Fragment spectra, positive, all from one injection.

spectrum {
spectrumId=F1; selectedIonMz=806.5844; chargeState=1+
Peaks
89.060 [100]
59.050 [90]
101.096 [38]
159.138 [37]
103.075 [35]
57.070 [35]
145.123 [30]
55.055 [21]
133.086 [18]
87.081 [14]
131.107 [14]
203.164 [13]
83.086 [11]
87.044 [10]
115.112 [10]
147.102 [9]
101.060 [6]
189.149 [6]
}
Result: Ion C39H84NO15+, likely [M+NH4]+ of C39H80O15; structure open. Estimated probability 0.79. Eluted at 292 s.
Peaks: m/z 55.055 C4H7+; m/z 57.070 C4H9+; m/z 59.050 C3H7O+; m/z 83.086 C6H11+; m/z 87.044 C4H7O2+; m/z 87.081 C5H11O+; m/z 89.060 C4H9O2+; m/z 101.060 C5H9O2+; m/z 101.096 C6H13O+; m/z 103.075 C5H11O2+; m/z 115.112 C7H15O+; m/z 131.107 C7H15O2+; m/z 133.086 C6H13O3+; m/z 145.123 C8H17O2+; m/z 147.102 C7H15O3+; m/z 159.138 C9H19O2+; m/z 189.149 C10H21O3+; m/z 203.164 C11H23O3+

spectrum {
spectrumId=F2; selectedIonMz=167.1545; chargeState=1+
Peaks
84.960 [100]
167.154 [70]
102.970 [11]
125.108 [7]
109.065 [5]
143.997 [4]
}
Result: Ion formula probably C10H19N2+. This spectrum alone may not be enough to confirm it. Some main peaks are unassigned, so the spectrum may be mixed. Eluted at 292 s.

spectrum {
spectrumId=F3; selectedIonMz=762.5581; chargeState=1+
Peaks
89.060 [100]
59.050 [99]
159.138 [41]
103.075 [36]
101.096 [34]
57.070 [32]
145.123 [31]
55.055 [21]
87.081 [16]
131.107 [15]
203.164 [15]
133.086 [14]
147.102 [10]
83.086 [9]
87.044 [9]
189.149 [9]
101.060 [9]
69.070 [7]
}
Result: Ion formula probably C37H80NO14+. Estimated probability 0.84. Eluted at 294 s.
Peaks: m/z 55.055 C4H7+; m/z 57.070 C4H9+; m/z 59.050 C3H7O+; m/z 69.070 C5H9+; m/z 83.086 C6H11+; m/z 87.044 C4H7O2+; m/z 87.081 C5H11O+; m/z 89.060 C4H9O2+; m/z 101.060 C5H9O2+; m/z 101.096 C6H13O+; m/z 103.075 C5H11O2+; m/z 131.107 C7H15O2+; m/z 133.086 C6H13O3+; m/z 145.123 C8H17O2+; m/z 147.102 C7H15O3+; m/z 159.138 C9H19O2+; m/z 189.149 C10H21O3+; m/z 203.164 C11H23O3+

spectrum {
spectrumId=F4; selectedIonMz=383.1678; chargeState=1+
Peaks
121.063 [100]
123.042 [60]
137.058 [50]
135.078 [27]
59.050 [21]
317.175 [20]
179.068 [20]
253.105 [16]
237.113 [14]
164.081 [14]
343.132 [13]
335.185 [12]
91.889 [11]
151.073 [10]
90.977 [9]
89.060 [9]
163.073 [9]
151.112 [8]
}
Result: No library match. Ranked ion formulas (unconfirmed): C17H28NaO8+ (79% of fragment height). Fragments with one fitting formula: 151.112 C10H15O+, 89.060 C4H9O2+, 59.050 C3H7O+. Eluted at 294 s.

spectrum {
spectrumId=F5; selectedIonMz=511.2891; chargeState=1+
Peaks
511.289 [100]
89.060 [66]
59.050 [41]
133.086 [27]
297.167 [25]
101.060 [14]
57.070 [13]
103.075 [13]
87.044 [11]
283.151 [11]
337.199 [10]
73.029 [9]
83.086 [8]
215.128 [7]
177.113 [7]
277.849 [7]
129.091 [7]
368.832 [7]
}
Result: Ion C25H44NaO9+, likely [M+Na]+ of C25H44O9; structure open. This ion alone may not settle the call. Estimated probability 0.73. Eluted at 296 s.
Peaks: m/z 57.070 C4H9+; m/z 59.050 C3H7O+; m/z 73.029 C3H5O2+; m/z 83.086 C6H11+; m/z 87.044 C4H7O2+; m/z 89.060 C4H9O2+; m/z 101.060 C5H9O2+; m/z 103.075 C5H11O2+; m/z 129.091 C7H13O2+; m/z 133.086 C6H13O3+; m/z 177.113 C8H17O4+; m/z 215.128 C11H19O4+; m/z 283.151 C13H24NaO5+; m/z 297.167 C14H26NaO5+; m/z 337.199 C17H30NaO5+; m/z 511.289 C25H44NaO9+ (precursor)

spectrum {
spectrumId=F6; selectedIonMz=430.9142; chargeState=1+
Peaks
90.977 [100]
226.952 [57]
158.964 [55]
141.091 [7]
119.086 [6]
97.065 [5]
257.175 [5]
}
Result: Likely salt cluster ion: C6H6O12Na7+. Estimated probability 0.84. Eluted at 299 s.

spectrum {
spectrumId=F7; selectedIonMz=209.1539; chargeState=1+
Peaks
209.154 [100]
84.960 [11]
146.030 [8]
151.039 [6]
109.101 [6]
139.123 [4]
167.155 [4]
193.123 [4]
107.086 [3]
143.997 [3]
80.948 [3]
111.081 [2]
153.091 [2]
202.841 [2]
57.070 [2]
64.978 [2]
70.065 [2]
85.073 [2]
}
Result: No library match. No confident formula. Precursor loses C4H8 to 153.091. Fragments with one fitting formula: 167.155 C10H19N2+, 139.123 C8H15N2+, 111.081 C7H11O+, 109.101 C8H13+, 107.086 C8H11+, 57.070 C4H9+. Eluted at 299 s.

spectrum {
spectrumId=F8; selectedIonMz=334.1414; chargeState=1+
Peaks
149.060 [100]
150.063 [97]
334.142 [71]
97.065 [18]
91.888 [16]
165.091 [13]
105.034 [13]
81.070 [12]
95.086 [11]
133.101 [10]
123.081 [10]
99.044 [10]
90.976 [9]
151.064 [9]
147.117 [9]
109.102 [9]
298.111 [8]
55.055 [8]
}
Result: Tentatively Piperettine, O=C(C=CC=CC=Cc1ccc2c(c1)OCO2)N1CCCCC1 (C19H21NO3, [M+Na]+). Likely class: Benzodioxoles. This ion alone may not settle the call. Estimated probability 0.67. Eluted at 300 s.
Peaks: m/z 55.055 C4H7+; m/z 81.070 C6H9+; m/z 95.086 C7H11+; m/z 97.065 C6H9O+; m/z 99.044 C5H7O2+; m/z 105.034 C7H5O+; m/z 109.102 C8H13+; m/z 123.081 C8H11O+; m/z 133.101 C10H13+; m/z 147.117 C11H15+; m/z 149.060 C9H9O2+; m/z 165.091 C10H13O2+; m/z 334.142 C19H21NNaO3+ (precursor)

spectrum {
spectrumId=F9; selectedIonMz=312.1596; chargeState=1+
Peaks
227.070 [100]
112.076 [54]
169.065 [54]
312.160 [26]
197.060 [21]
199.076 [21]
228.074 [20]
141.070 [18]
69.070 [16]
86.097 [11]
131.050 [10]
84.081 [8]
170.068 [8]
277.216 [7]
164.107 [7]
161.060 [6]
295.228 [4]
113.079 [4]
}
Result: Likely Piperettine, O=C(C=CC=CC=Cc1ccc2c(c1)OCO2)N1CCCCC1 (C19H21NO3, [M+H]+). Likely class: Benzodioxoles. Estimated probability 0.72. Eluted at 300 s.
Peaks: m/z 69.070 C5H9+; m/z 84.081 C5H10N+ tetrahydropyridinium (piperidine type); m/z 86.097 C5H12N+ (piece *N1CCCCC1); m/z 112.076 C6H10NO+ (piece *C(=O)N1CCCCC1); m/z 131.050 C9H7O+; m/z 141.070 C11H9+; m/z 161.060 C10H9O2+; m/z 164.107 C10H14NO+ (piece *C=CC=CC(=O)N1CCCCC1); m/z 169.065 C12H9O+; m/z 197.060 C13H9O2+; m/z 199.076 C13H11O2+ (piece *C=CC=CC=Cc1ccc2c(c1)OCO2); m/z 227.070 C14H11O3+ (piece *C(=O)C=CC=CC=Cc1ccc2c(c1)OCO2); m/z 312.160 C19H22NO3+ (precursor)
Possible structures for C19H21NO3 [M+H]+ (probability): Piperettine, O=C(C=CC=CC=Cc1ccc2c(c1)OCO2)N1CCCCC1 (72%); something else (28%)

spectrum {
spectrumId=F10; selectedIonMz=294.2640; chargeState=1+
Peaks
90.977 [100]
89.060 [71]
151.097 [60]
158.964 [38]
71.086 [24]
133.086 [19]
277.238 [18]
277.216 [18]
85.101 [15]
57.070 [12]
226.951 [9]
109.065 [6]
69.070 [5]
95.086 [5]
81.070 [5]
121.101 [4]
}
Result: Ion C15H36NO4+, likely [M+NH4]+ of C15H32O4; structure open. Estimated probability 0.97. Eluted at 301 s.
Peaks: m/z 57.070 C4H9+; m/z 69.070 C5H9+; m/z 71.086 C5H11+; m/z 81.070 C6H9+; m/z 85.101 C6H13+; m/z 95.086 C7H11+; m/z 109.065 C7H9O+; m/z 121.101 C9H13+; m/z 151.097 C6H15O4+; m/z 277.238 C15H33O4+ (NH3 lost)
Possible structures for C15H32O4 [M+NH4]+ (probability): 2-[2-(2-nonoxyethoxy)ethoxy]ethanol, CCCCCCCCCOCCOCCOCCO (49%); 2-[2-[2-(7-methyloctoxy)ethoxy]ethoxy]ethanol, CC(C)CCCCCCOCCOCCOCCO (4%); 2-[2-[2-(6-methyloctoxy)ethoxy]ethoxy]ethanol, CCC(C)CCCCCOCCOCCOCCO (4%); something else (43%)

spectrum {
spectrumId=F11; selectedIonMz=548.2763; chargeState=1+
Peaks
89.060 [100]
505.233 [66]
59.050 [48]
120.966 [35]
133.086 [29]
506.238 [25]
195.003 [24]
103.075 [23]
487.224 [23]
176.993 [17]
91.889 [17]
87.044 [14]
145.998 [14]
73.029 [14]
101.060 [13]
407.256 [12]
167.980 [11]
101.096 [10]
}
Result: Tentatively the lipid LPE 22:6 (C27H44NO7P, [M+Na]+). Estimated probability 0.57. Eluted at 302 s.
Peaks: m/z 59.050 C3H7O+; m/z 73.029 C3H5O2+; m/z 87.044 C4H7O2+; m/z 101.060 C5H9O2+; m/z 101.096 C6H13O+; m/z 103.075 C5H11O2+; m/z 145.998 C2H6NNaO3P+; m/z 176.993 C3H7NaO5P+; m/z 195.003 C3H9NaO6P+; m/z 407.256 C25H36NaO3+; m/z 487.224 C25H37NaO6P+ (C2H7NO lost); m/z 505.233 C25H39NaO7P+ (C2H5N lost)

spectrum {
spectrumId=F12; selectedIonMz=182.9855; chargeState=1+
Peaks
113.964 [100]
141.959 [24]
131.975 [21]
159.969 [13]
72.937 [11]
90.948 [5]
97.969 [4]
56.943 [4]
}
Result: Reads as inorganic or metal-containing ion. Estimated probability 0.80. Eluted at 304 s.

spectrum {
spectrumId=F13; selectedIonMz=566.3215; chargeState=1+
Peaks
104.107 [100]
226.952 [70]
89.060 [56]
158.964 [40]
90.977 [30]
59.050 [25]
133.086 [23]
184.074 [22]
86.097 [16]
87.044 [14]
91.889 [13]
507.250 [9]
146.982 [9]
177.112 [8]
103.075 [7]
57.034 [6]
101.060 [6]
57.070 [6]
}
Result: Tentatively the lipid LPC 20:4 (C28H50NO7P, [M+Na]+). Estimated probability 0.60. Eluted at 305 s.
Peaks: m/z 57.034 C3H5O+; m/z 57.070 C4H9+; m/z 59.050 C3H7O+; m/z 86.097 C5H12N+; m/z 87.044 C4H7O2+; m/z 101.060 C5H9O2+; m/z 103.075 C5H11O2+; m/z 104.107 C5H14NO+; m/z 146.982 C2H5NaO4P+; m/z 507.250 C25H41NaO7P+ (C3H9N lost)

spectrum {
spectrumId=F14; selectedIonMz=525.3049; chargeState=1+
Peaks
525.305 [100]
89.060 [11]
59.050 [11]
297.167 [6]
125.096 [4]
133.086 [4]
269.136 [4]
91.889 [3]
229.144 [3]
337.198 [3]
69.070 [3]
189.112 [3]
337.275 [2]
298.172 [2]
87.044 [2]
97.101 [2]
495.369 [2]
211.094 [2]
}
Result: Ion formula probably C26H46NaO9+. This ion alone may not settle the call. Estimated probability 0.76. Eluted at 306 s.
Peaks: m/z 59.050 C3H7O+; m/z 69.070 C5H9+; m/z 87.044 C4H7O2+; m/z 89.060 C4H9O2+; m/z 97.101 C7H13+; m/z 125.096 C8H13O+; m/z 133.086 C6H13O3+; m/z 189.112 C9H17O4+; m/z 211.094 C9H16NaO4+; m/z 229.144 C12H21O4+; m/z 269.136 C12H22NaO5+; m/z 297.167 C14H26NaO5+; m/z 337.198 C17H30NaO5+; m/z 337.275 C21H37O3+; m/z 525.305 C26H46NaO9+ (precursor)

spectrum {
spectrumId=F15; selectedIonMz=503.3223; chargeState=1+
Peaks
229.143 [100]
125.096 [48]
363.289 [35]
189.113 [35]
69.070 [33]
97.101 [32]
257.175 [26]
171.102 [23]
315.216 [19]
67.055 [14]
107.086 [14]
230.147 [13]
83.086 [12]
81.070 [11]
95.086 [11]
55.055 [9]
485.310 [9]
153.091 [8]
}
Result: Ion C26H47O9+, likely [M+H]+ of C26H46O9; structure open. Estimated probability 0.79. Eluted at 307 s.
Peaks: m/z 55.055 C4H7+; m/z 67.055 C5H7+; m/z 69.070 C5H9+; m/z 81.070 C6H9+; m/z 83.086 C6H11+; m/z 95.086 C7H11+; m/z 97.101 C7H13+; m/z 107.086 C8H11+; m/z 125.096 C8H13O+; m/z 153.091 C9H13O2+; m/z 171.102 C9H15O3+; m/z 189.113 C9H17O4+; m/z 229.143 C12H21O4+; m/z 257.175 C14H25O4+; m/z 315.216 C17H31O5+; m/z 363.289 C23H39O3+

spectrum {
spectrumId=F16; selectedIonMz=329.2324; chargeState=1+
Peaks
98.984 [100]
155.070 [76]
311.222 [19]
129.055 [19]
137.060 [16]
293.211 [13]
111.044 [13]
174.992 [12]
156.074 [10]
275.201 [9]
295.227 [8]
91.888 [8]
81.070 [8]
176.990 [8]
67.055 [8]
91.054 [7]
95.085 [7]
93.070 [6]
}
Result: Ion formula probably C18H33O5+. Estimated probability 0.89. Eluted at 308 s.
Peaks: m/z 67.055 C5H7+; m/z 81.070 C6H9+; m/z 91.054 C7H7+; m/z 93.070 C7H9+; m/z 95.085 C7H11+; m/z 111.044 C6H7O2+; m/z 129.055 C6H9O3+; m/z 137.060 C8H9O2+; m/z 155.070 C8H11O3+; m/z 275.201 C18H27O2+ (3 H2O lost); m/z 293.211 C18H29O3+ (2 H2O lost); m/z 311.222 C18H31O4+ (H2O lost)

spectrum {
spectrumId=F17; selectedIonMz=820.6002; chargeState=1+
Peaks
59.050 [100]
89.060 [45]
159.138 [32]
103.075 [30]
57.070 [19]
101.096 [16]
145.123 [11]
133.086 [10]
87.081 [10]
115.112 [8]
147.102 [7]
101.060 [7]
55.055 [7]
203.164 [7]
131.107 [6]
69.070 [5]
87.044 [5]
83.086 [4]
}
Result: Ion formula probably C40H86NO15+. Estimated probability 0.58. Eluted at 308 s.
Peaks: m/z 55.055 C4H7+; m/z 57.070 C4H9+; m/z 59.050 C3H7O+; m/z 69.070 C5H9+; m/z 83.086 C6H11+; m/z 87.044 C4H7O2+; m/z 87.081 C5H11O+; m/z 89.060 C4H9O2+; m/z 101.060 C5H9O2+; m/z 101.096 C6H13O+; m/z 103.075 C5H11O2+; m/z 115.112 C7H15O+; m/z 131.107 C7H15O2+; m/z 133.086 C6H13O3+; m/z 145.123 C8H17O2+; m/z 147.102 C7H15O3+; m/z 159.138 C9H19O2+; m/z 203.164 C11H23O3+

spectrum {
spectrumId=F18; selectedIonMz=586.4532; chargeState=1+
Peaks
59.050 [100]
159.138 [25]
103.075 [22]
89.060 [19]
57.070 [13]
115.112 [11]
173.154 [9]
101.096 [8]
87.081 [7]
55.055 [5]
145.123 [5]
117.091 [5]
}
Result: Ion C29H64NO10+, likely [M+NH4]+ of C29H60O10; structure open. Likely class: Organooxygen compounds. Estimated probability 0.90. Eluted at 308 s.
Peaks: m/z 55.055 C4H7+; m/z 57.070 C4H9+; m/z 59.050 C3H7O+; m/z 87.081 C5H11O+; m/z 89.060 C4H9O2+; m/z 101.096 C6H13O+; m/z 103.075 C5H11O2+; m/z 115.112 C7H15O+; m/z 117.091 C6H13O2+; m/z 145.123 C8H17O2+; m/z 159.138 C9H19O2+; m/z 173.154 C10H21O2+

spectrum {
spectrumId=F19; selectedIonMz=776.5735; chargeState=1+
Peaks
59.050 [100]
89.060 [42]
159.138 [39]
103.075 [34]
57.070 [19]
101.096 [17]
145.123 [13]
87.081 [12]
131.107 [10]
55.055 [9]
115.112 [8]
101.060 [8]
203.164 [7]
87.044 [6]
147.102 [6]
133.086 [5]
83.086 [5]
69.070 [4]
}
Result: Ion C38H82NO14+, likely [M+NH4]+ of C38H78O14; structure open. Estimated probability 0.79. Eluted at 310 s.
Peaks: m/z 55.055 C4H7+; m/z 57.070 C4H9+; m/z 59.050 C3H7O+; m/z 69.070 C5H9+; m/z 83.086 C6H11+; m/z 87.044 C4H7O2+; m/z 87.081 C5H11O+; m/z 89.060 C4H9O2+; m/z 101.060 C5H9O2+; m/z 101.096 C6H13O+; m/z 103.075 C5H11O2+; m/z 115.112 C7H15O+; m/z 131.107 C7H15O2+; m/z 133.086 C6H13O3+; m/z 145.123 C8H17O2+; m/z 147.102 C7H15O3+; m/z 159.138 C9H19O2+; m/z 203.164 C11H23O3+

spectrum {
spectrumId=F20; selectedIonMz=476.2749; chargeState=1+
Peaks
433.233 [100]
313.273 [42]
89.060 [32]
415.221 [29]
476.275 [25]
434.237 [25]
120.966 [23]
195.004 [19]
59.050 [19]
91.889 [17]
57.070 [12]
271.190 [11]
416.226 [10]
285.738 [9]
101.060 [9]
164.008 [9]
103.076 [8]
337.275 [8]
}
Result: Probably LPE 16:0, C21H44NO7P, as [M+Na]+. Estimated probability 0.83. Eluted at 311 s.
Peaks: m/z 57.070 C4H9+; m/z 59.050 C3H7O+; m/z 89.060 C4H9O2+; m/z 101.060 C5H9O2+; m/z 103.076 C5H11O2+; m/z 164.008 C2H8NNaO4P+; m/z 195.004 C3H9NaO6P+; m/z 271.190 C15H27O4+; m/z 313.273 C19H37O3+; m/z 433.233 C19H39NaO7P+ (C2H5N lost); m/z 476.275 C21H44NNaO7P+ (precursor)

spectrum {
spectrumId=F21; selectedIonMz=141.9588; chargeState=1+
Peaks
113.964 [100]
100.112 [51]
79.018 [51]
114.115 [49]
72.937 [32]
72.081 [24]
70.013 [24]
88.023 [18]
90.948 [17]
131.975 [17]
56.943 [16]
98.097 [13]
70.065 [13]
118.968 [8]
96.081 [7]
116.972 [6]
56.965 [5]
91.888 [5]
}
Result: Likely iron adduct ion: FeC3H4NO2+. A better scan would help confirm this. Estimated probability 0.95. Eluted at 313 s.

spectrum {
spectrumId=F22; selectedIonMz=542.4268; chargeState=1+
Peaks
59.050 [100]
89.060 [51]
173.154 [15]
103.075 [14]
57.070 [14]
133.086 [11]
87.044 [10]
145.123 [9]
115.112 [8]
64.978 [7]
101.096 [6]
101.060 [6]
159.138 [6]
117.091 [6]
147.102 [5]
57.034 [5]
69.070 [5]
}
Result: Ion formula probably C27H60NO9+. This spectrum alone may not be enough to confirm it. Estimated probability 0.78. Eluted at 316 s.
Peaks: m/z 57.034 C3H5O+; m/z 57.070 C4H9+; m/z 59.050 C3H7O+; m/z 69.070 C5H9+; m/z 87.044 C4H7O2+; m/z 89.060 C4H9O2+; m/z 101.060 C5H9O2+; m/z 101.096 C6H13O+; m/z 103.075 C5H11O2+; m/z 115.112 C7H15O+; m/z 117.091 C6H13O2+; m/z 133.086 C6H13O3+; m/z 145.123 C8H17O2+; m/z 147.102 C7H15O3+; m/z 159.138 C9H19O2+; m/z 173.154 C10H21O2+
Possible structures for C27H56O9 [M+NH4]+ (probability): CCCOC(C)COC(C)COC(C)COC(C)COC(C)COC(C)COC(C)COC(C)CO (15%); CC(O)COC(C)COC(C)COC(C)COC(C)COC(C)COC(C)COC(C)COC(C)C (in silico) (11%); something else (74%)

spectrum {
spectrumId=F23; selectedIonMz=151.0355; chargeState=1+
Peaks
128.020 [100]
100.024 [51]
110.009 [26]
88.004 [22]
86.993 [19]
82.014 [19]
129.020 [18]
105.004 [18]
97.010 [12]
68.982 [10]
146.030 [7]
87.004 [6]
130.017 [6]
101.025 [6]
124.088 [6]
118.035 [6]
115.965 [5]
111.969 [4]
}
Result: Likely magnesium adduct ion: MgC5H7N2O2+. Estimated probability 0.79. Eluted at 316 s.

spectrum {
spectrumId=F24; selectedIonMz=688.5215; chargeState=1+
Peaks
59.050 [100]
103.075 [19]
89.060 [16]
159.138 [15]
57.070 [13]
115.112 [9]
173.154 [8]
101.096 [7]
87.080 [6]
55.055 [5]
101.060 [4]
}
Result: Ion C34H74NO12+, likely [M+NH4]+ of C34H70O12; structure open. Likely class: Organooxygen compounds. Estimated probability 0.89. Eluted at 319 s.
Peaks: m/z 55.055 C4H7+; m/z 57.070 C4H9+; m/z 59.050 C3H7O+; m/z 87.080 C5H11O+; m/z 89.060 C4H9O2+; m/z 101.060 C5H9O2+; m/z 101.096 C6H13O+; m/z 103.075 C5H11O2+; m/z 115.112 C7H15O+; m/z 159.138 C9H19O2+; m/z 173.154 C10H21O2+

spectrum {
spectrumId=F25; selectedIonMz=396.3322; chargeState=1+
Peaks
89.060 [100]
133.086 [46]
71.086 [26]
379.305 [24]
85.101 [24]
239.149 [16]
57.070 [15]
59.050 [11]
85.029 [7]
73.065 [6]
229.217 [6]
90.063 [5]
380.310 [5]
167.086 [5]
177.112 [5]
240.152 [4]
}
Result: [M+NH4]+ of C20H42O6; a weak lead is 2-[2-[2-[2-(2-decoxyethoxy)ethoxy]ethoxy]ethoxy]ethanol, CCCCCCCCCCOCCOCCOCCOCCOCCO or something close to it. Likely class: Organooxygen compounds. Estimated probability 0.52. Eluted at 320 s.
Peaks: m/z 57.070 C4H9+; m/z 59.050 C3H7O+; m/z 71.086 C5H11+; m/z 73.065 C4H9O+; m/z 85.029 C4H5O2+; m/z 85.101 C6H13+; m/z 89.060 C4H9O2+; m/z 133.086 C6H13O3+; m/z 177.112 C8H17O4+; m/z 239.149 C10H23O6+; m/z 379.305 C20H43O6+ (NH3 lost)
Possible structures for C20H42O6 [M+NH4]+ (probability): 2-[2-[2-[2-(2-decoxyethoxy)ethoxy]ethoxy]ethoxy]ethanol, CCCCCCCCCCOCCOCCOCCOCCOCCO (52%); CCCCC(C)CCCCOCCOCCOCCOCCOCCO (6%); CCCCCCC(C)CCOCCOCCOCCOCCOCCO (5%); CC(C)CCCCCCCOCCOCCOCCOCCOCCO (4%); CCCCCC(C)CCCOCCOCCOCCOCCOCCO (4%); something else (29%)

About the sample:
Species: Homo sapiens
MS platform: Q Exactive
Study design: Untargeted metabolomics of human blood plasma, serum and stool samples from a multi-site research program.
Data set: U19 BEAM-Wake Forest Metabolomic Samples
